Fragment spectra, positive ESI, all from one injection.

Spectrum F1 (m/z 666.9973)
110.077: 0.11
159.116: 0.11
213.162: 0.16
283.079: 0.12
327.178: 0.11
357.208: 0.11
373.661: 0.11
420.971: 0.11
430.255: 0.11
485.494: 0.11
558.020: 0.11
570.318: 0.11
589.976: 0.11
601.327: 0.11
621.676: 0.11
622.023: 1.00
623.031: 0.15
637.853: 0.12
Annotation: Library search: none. Formula: undetermined. tR 267 s.

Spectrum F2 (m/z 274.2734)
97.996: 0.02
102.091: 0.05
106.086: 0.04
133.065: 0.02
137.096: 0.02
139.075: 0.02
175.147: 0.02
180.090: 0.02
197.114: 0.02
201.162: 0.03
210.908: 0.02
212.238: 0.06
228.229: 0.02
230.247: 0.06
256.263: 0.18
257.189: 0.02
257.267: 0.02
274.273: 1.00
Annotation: Ion formula probably C16H36NO2+. (p = 0.86). tR 359 s.
Annotated peaks: 274.273 = precursor | 256.263 = C16H34NO+ loss of H2O | 230.247 = C14H32NO+ loss of C2H4O | 212.238 = C14H30N+ loss of C2H6O2 | 106.086 = C4H12NO2+ loss of C12H24 | 102.091 = C5H12NO+ loss of C11H24O
Candidates for C16H35NO2 [M+H]+, with the chance of each: Lauryldiethanolamine, CCCCCCCCCCCCN(CCO)CCO: 0.24 | other: 0.76

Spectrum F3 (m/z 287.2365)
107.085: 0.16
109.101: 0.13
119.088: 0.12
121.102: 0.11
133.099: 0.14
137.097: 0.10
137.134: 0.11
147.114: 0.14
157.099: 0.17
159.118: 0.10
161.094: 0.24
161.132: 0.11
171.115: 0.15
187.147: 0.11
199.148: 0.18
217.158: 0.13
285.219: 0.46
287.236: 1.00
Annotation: Composition C20H31O+; not identified further. (p = 1.00). tR 414 s.
Annotated peaks: 287.236 = precursor | 217.158 = C15H21O+ loss of C5H10 | 199.148 = C15H19+ loss of C5H12O | 187.147 = C14H19+ loss of C6H12O | 171.115 = C13H15+ loss of C7H16O | 161.132 = C12H17+ loss of C8H14O | 161.094 = C11H13O+ loss of C9H18 | 159.118 = C12H15+ loss of C8H16O | 137.134 = C10H17+ loss of C10H14O | 137.097 = C9H13O+ loss of C11H18 | 121.102 = C9H13+ loss of C11H18O | 109.101 = C8H13+ loss of C12H18O | 107.085 = C8H11+ loss of C12H20O

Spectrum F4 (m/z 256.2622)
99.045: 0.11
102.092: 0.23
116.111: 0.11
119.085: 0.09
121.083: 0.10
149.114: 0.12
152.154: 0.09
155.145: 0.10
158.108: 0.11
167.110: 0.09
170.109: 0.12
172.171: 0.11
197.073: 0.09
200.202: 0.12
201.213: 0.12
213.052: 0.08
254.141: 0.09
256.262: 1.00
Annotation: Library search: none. Formula: undetermined. Mass differences fit C4H8 to 200.202. Small ions: 155.145 C10H19O+. tR 414 s.

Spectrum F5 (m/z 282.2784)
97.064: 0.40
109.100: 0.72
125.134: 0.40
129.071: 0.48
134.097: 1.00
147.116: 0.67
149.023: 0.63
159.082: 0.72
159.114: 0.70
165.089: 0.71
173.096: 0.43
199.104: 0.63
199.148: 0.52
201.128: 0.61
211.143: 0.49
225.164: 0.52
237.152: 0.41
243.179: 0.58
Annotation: Ion formula probably C18H36NO+. Some main peaks are unassigned, so the spectrum may be mixed. tR 417 s.

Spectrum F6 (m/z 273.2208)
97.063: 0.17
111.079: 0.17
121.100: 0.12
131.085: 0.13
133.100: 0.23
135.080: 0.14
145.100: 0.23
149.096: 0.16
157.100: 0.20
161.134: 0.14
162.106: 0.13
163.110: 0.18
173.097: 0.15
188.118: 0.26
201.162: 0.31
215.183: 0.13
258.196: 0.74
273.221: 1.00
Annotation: Ion formula probably C19H29O+. (p = 0.85). tR 421 s.
Annotated peaks: 273.221 = precursor | 201.162 = C15H21+ loss of C4H8O | 173.097 = C12H13O+ loss of C7H16 | 163.110 = C11H15O+ loss of C8H14 | 161.134 = C12H17+ loss of C7H12O | 157.100 = C12H13+ loss of C7H16O | 149.096 = C10H13O+ loss of C9H16 | 145.100 = C11H13+ loss of C8H16O | 135.080 = C9H11O+ loss of C10H18 | 133.100 = C10H13+ loss of C9H16O | 131.085 = C10H11+ loss of C9H18O | 121.100 = C9H13+ loss of C10H16O | 111.079 = C7H11O+ loss of C12H18 | 97.063 = C6H9O+ loss of C13H20

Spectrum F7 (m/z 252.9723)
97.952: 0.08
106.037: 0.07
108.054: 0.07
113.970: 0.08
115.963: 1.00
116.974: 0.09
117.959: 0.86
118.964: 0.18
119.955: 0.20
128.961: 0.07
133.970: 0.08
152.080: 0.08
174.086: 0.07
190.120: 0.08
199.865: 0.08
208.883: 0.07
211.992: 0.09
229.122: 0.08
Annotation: Likely inorganic or metal-containing ion. This scan alone may not settle the call. (p = 0.77). tR 479 s.

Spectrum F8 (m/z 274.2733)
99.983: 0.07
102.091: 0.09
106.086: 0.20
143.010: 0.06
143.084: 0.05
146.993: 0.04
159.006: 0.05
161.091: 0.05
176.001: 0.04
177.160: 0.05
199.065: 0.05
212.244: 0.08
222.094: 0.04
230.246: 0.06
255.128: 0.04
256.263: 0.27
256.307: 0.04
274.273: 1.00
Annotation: Ion formula probably C16H36NO2+. tR 602 s.

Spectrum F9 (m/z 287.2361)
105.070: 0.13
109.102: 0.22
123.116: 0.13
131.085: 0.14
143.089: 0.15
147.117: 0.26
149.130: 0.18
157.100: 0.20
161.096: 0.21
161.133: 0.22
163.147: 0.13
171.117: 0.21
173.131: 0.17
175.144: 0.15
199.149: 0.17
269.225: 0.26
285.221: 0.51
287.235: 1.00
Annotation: Composition C20H31O+; not identified further. (p = 1.00). tR 655 s.
Annotated peaks: 287.235 = precursor | 269.225 = C20H29+ loss of H2O | 199.149 = C15H19+ loss of C5H12O | 173.131 = C13H17+ loss of C7H14O | 171.117 = C13H15+ loss of C7H16O | 163.147 = C12H19+ loss of C8H12O | 161.133 = C12H17+ loss of C8H14O | 161.096 = C11H13O+ loss of C9H18 | 157.100 = C12H13+ loss of C8H18O | 147.117 = C11H15+ loss of C9H16O | 131.085 = C10H11+ loss of C10H20O | 123.116 = C9H15+ loss of C11H16O | 109.102 = C8H13+ loss of C12H18O | 105.070 = C8H9+ loss of C12H22O

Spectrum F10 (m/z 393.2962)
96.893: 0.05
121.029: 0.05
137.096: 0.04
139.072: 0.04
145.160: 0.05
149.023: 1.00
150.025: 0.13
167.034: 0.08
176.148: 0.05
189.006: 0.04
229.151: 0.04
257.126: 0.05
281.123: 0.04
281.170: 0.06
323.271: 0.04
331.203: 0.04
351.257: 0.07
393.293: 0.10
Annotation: Ion formula probably C22H42NaO4+. This scan alone may not settle the call. tR 661 s.

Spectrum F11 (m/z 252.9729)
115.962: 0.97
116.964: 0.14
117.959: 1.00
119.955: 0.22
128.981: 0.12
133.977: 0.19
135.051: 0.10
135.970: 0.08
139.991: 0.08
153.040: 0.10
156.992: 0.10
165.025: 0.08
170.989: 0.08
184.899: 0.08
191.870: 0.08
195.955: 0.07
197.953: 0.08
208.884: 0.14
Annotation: Likely inorganic or metal-containing ion. This scan alone may not settle the call. (p = 0.77). tR 719 s.

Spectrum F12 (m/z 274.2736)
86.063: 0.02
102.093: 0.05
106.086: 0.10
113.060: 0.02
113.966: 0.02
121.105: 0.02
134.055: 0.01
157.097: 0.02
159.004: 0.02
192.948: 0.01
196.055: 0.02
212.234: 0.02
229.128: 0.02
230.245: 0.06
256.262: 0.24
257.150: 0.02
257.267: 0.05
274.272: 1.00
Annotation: Ion formula probably C16H36NO2+. (p = 0.85). tR 841 s.
Annotated peaks: 274.272 = precursor | 256.262 = C16H34NO+ loss of H2O | 106.086 = C4H12NO2+ loss of C12H24 | 102.093 = C5H12NO+ loss of C11H24O
Candidates, with the chance of each: Palmitic acid, CCCCCCCCCCCCCCCC(=O)O as [M+NH4]+: 0.23 | Lauryldiethanolamine, CCCCCCCCCCCCN(CCO)CCO as [M+H]+: 0.04 | other: 0.73

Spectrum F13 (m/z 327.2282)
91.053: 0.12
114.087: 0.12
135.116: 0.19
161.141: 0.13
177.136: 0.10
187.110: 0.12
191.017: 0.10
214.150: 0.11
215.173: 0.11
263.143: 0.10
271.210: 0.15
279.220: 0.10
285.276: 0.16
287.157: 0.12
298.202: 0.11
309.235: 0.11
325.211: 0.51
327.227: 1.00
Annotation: Ion formula probably C20H32NaO2+. Another ion of the same compound would help confirm this. tR 874 s.

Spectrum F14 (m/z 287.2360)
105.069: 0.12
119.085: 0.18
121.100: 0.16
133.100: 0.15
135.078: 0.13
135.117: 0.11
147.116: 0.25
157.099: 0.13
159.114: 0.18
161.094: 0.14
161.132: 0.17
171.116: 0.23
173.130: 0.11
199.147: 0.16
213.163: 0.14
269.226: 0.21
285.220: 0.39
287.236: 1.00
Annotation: Composition C20H31O+; not identified further. (p = 1.00). tR 895 s.
Annotated peaks: 287.236 = precursor | 269.226 = C20H29+ loss of H2O | 213.163 = C16H21+ loss of C4H10O | 199.147 = C15H19+ loss of C5H12O | 171.116 = C13H15+ loss of C7H16O | 161.132 = C12H17+ loss of C8H14O | 161.094 = C11H13O+ loss of C9H18 | 147.116 = C11H15+ loss of C9H16O | 135.117 = C10H15+ loss of C10H16O | 133.100 = C10H13+ loss of C10H18O | 121.100 = C9H13+ loss of C11H18O | 119.085 = C9H11+ loss of C11H20O | 105.069 = C8H9+ loss of C12H22O

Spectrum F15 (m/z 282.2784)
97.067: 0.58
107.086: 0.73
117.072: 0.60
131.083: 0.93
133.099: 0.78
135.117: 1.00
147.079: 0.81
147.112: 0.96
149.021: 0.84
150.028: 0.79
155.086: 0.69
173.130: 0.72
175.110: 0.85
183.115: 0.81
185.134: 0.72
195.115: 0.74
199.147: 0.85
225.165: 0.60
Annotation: Ion formula probably C18H36NO+. Some main peaks are unassigned, so the spectrum may be mixed. tR 896 s.

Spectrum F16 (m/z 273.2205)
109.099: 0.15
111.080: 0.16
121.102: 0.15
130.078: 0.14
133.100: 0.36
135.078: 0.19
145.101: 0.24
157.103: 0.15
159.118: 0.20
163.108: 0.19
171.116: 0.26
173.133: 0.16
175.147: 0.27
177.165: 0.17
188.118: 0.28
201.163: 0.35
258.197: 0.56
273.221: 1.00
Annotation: Composition C19H29O+; not identified further. This scan alone may not settle the call. (p = 0.94). tR 900 s.
Annotated peaks: 273.221 = precursor | 201.163 = C15H21+ loss of C4H8O | 177.165 = C13H21+ loss of C6H8O | 175.147 = C13H19+ loss of C6H10O | 173.133 = C13H17+ loss of C6H12O | 171.116 = C13H15+ loss of C6H14O | 159.118 = C12H15+ loss of C7H14O | 157.103 = C12H13+ loss of C7H16O | 145.101 = C11H13+ loss of C8H16O | 133.100 = C10H13+ loss of C9H16O | 121.102 = C9H13+ loss of C10H16O | 111.080 = C7H11O+ loss of C12H18

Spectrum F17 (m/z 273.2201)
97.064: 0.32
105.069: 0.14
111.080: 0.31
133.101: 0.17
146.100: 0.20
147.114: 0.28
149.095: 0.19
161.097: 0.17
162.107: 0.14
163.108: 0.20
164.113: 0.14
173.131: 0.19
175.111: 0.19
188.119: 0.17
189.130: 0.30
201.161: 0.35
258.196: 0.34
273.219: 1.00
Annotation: Ion formula probably C19H29O+. (p = 0.79). tR 902 s.
Annotated peaks: 273.219 = precursor | 189.130 = C13H17O+ loss of C6H12 | 175.111 = C12H15O+ loss of C7H14 | 173.131 = C13H17+ loss of C6H12O | 161.097 = C11H13O+ loss of C8H16 | 149.095 = C10H13O+ loss of C9H16 | 133.101 = C10H13+ loss of C9H16O | 111.080 = C7H11O+ loss of C12H18 | 105.069 = C8H9+ loss of C11H20O | 97.064 = C6H9O+ loss of C13H20

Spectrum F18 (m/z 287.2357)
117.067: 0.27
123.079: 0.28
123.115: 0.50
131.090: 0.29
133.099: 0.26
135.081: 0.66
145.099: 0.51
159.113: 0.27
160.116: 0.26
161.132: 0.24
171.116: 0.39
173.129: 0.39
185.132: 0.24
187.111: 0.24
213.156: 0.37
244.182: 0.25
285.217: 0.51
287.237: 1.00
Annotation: Ion formula probably C20H31O+. Some main peaks are unassigned, so the spectrum may be mixed. tR 907 s.

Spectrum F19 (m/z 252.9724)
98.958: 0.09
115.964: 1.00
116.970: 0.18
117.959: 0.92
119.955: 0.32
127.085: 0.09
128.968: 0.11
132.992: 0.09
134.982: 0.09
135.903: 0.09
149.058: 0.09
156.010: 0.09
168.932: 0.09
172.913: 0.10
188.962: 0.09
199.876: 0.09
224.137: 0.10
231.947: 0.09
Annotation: Likely inorganic or metal-containing ion. This scan alone may not settle the call. (p = 0.77). tR 959 s.

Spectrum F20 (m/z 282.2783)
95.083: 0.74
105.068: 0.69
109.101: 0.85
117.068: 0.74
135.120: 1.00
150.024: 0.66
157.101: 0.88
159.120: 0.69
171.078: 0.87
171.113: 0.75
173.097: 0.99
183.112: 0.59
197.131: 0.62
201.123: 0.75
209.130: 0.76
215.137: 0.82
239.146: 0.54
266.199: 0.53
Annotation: Ion formula probably C18H36NO+. This scan alone may not settle the call. Some main peaks are unassigned, so the spectrum may be mixed. tR 1133 s.

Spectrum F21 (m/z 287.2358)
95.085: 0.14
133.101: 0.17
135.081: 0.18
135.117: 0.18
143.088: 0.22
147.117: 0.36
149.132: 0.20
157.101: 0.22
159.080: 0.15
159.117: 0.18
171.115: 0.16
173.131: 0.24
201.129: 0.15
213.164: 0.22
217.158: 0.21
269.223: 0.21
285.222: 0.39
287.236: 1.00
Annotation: Composition C20H31O+; not identified further. (p = 1.00). tR 1136 s.
Annotated peaks: 287.236 = precursor | 217.158 = C15H21O+ loss of C5H10 | 213.164 = C16H21+ loss of C4H10O | 201.129 = C14H17O+ loss of C6H14 | 173.131 = C13H17+ loss of C7H14O | 171.115 = C13H15+ loss of C7H16O | 159.117 = C12H15+ loss of C8H16O | 159.080 = C11H11O+ loss of C9H20 | 157.101 = C12H13+ loss of C8H18O | 149.132 = C11H17+ loss of C9H14O | 147.117 = C11H15+ loss of C9H16O | 135.117 = C10H15+ loss of C10H16O | 135.081 = C9H11O+ loss of C11H20 | 133.101 = C10H13+ loss of C10H18O | 95.085 = C7H11+ loss of C13H20O

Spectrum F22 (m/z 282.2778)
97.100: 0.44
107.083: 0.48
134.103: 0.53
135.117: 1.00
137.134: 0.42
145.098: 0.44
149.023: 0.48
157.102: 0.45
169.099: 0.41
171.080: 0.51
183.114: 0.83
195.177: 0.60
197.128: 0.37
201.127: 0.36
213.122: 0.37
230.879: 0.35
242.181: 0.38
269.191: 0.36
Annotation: Ion formula probably C18H36NO+. This scan alone may not settle the call. Some main peaks are unassigned, so the spectrum may be mixed. tR 1137 s.

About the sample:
MS platform: maXis
Sample metadata: run type: blank
Title: Cave Bacteria Metabolic Profiling
MassIVE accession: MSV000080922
